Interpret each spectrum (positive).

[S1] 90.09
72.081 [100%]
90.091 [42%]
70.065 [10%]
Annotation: Low-mass fragments fit 72.081 C4H10N+. Retention time: 0.4 min.

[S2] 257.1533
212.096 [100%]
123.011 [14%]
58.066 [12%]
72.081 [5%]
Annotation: Low-mass fragments fit 72.081 C4H10N+, 58.066 C3H8N+. Retention time: 2.5 min.

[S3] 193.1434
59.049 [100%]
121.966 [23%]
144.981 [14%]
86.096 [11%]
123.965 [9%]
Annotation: Low-mass fragments fit 86.096 C5H12N+, 59.049 C3H7O+. Retention time: 2.7 min.

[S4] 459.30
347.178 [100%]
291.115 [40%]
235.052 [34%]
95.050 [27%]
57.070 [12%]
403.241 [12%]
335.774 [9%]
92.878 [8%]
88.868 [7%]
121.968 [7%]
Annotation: Low-mass fragments fit 95.050 C6H7O+, 57.070 C4H9+. Retention time: 3.4 min.

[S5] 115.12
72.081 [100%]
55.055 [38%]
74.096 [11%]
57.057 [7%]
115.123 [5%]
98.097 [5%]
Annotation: No confident match or formula. Retention time: 4.0 min.

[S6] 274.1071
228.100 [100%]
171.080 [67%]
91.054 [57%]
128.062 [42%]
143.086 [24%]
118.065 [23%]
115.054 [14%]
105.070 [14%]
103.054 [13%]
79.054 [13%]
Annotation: Low-mass fragments fit 118.065 C8H8N+, 115.054 C9H7+, 105.070 C8H9+, 91.054 C7H7+, 79.054 C6H7+. Retention time: 4.2 min.

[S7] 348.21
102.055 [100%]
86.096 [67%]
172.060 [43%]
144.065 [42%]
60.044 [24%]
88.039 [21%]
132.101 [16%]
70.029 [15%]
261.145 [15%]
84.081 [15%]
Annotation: Low-mass fragments fit 144.065 C6H10NO3+, 102.055 C4H8NO2+, 88.039 C3H6NO2+, 86.096 C5H12N+, 84.081 C5H10N+, 70.029 C3H4NO+, 60.044 C2H6NO+. Retention time: 4.4 min.

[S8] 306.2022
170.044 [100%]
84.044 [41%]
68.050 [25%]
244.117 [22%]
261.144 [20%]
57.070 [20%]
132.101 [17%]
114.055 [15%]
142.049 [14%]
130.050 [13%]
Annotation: Low-mass fragments fit 130.050 C5H8NO3+, 114.055 C5H8NO2+, 84.044 C4H6NO+, 68.050 C4H6N+, 57.070 C4H9+. Retention time: 4.5 min.

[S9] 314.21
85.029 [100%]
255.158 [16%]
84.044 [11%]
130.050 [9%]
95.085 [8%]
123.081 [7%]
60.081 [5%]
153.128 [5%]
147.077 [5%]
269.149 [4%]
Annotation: Low-mass fragments fit 153.128 C10H17O+, 123.081 C8H11O+, 95.085 C7H11+, 85.029 C4H5O2+, 84.044 C4H6NO+, 60.081 C3H10N+. Retention time: 4.5 min.

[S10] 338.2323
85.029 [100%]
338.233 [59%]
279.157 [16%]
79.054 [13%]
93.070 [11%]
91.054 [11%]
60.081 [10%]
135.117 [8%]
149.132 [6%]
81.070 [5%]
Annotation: Low-mass fragments fit 149.132 C11H17+, 135.117 C10H15+, 93.070 C7H9+, 91.054 C7H7+, 85.029 C4H5O2+, 81.070 C6H9+, 79.054 C6H7+, 60.081 C3H10N+. Retention time: 4.6 min.

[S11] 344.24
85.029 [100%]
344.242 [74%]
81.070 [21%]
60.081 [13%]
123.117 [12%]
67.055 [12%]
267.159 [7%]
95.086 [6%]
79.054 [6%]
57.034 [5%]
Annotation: Low-mass fragments fit 123.117 C9H15+, 95.086 C7H11+, 85.029 C4H5O2+, 81.070 C6H9+, 79.054 C6H7+, 67.055 C5H7+, 60.081 C3H10N+. Retention time: 4.6 min.

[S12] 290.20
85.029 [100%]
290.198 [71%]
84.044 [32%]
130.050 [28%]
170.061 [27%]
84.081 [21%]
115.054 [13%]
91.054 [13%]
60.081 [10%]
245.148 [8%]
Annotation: Low-mass fragments fit 85.029 C4H5O2+, 84.081 C5H10N+, 84.044 C4H6NO+, 60.081 C3H10N+. Retention time: 4.7 min.

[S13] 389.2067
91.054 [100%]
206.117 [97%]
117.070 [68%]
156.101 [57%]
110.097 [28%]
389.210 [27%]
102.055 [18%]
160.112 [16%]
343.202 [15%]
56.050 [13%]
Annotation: Low-mass fragments fit 160.112 C11H14N+, 117.070 C9H9+, 110.097 C7H12N+, 102.055 C4H8NO2+, 91.054 C7H7+, 56.050 C3H6N+. Retention time: 4.7 min.

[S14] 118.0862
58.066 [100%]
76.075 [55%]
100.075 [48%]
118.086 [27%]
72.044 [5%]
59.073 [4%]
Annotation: Low-mass fragments fit 100.075 C5H10NO+, 76.075 C3H10NO+. Retention time: 5.6 min.

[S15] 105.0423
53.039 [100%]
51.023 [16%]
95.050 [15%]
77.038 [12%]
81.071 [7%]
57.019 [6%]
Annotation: Low-mass fragments fit 53.039 C4H5+, 51.023 C4H3+. Retention time: 6.0 min.

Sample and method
Organism or sample type: Homo sapiens
MS platform: Q Exactive
Preparation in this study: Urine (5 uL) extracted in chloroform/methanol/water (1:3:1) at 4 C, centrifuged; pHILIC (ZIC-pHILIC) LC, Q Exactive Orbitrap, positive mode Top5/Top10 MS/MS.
Clinical group: resistant hypertension patients
Method: pHILIC, Q Exactive, positive mode MS/MS
Material: urine
Smoking: NonSmoker
Extract: chloroform/methanol/water (1:3:1)
Study: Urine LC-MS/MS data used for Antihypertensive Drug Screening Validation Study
